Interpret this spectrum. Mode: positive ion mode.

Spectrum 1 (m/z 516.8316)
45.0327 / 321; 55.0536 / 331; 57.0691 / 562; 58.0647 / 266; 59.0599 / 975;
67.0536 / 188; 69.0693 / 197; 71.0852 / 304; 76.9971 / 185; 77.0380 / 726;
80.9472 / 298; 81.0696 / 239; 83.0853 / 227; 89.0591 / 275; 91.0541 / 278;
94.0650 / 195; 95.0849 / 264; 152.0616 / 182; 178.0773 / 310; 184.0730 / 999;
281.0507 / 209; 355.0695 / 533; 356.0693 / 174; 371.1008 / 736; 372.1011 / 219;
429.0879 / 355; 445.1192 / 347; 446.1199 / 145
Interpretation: Small ions: 94.0650 C6H8N+, 91.0541 C7H7+, 83.0853 C6H11+, 81.0696 C6H9+, 71.0852 C5H11+, 58.0647 C3H8N+. Formula: undetermined. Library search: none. Eluted at 19.7 min.

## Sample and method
Species named by the depositors: Water
Method: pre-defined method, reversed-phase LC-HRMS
Material: river water passive sampler extract
